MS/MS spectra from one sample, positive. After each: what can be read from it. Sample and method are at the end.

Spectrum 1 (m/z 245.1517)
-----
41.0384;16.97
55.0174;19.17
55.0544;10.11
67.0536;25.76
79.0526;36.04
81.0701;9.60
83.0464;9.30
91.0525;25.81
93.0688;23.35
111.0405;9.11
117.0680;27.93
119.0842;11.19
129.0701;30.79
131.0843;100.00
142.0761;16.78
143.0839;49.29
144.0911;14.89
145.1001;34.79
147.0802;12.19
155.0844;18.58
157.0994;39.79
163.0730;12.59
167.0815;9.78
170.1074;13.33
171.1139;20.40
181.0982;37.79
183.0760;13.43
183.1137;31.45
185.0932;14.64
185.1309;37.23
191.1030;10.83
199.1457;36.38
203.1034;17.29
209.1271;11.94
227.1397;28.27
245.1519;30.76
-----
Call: Mass differences fit CH2O2 to 199.1457, C2H4O2 to 185.1309. Small ions: 81.0701 C6H9+, 67.0536 C5H7+, 55.0544 C4H7+, 55.0174 C3H3O+, 41.0384 C3H5+.

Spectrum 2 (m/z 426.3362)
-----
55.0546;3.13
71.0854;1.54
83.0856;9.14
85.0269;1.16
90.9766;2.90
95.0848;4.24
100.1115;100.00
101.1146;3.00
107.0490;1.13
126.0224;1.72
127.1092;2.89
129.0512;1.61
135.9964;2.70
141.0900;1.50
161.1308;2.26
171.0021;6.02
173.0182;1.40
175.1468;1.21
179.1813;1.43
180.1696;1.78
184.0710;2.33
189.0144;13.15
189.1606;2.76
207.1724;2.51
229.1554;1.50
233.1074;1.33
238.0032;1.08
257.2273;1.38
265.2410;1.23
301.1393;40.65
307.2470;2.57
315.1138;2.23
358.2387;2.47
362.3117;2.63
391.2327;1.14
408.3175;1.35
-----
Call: Ion formula probably C28H44NO2+. Estimated probability 0.57.

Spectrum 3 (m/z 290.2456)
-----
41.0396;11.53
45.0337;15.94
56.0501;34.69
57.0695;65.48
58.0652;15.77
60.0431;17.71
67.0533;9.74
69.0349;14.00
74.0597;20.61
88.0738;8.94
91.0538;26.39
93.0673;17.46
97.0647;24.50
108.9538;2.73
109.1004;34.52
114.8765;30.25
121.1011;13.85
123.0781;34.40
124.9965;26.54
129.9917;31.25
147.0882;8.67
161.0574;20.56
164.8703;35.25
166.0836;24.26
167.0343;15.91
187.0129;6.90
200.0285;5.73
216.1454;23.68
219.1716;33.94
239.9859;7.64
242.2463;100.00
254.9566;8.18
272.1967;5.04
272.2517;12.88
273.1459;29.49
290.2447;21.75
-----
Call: Small ions: 109.1004 C8H13+, 97.0647 C6H9O+, 91.0538 C7H7+, 74.0597 C3H8NO+, 58.0652 C3H8N+, 57.0695 C4H9+, 56.0501 C3H6N+, 45.0337 C2H5O+.

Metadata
Organism: Homo sapiens
Instrument: 6545 Q-TOF LC/MS
Project: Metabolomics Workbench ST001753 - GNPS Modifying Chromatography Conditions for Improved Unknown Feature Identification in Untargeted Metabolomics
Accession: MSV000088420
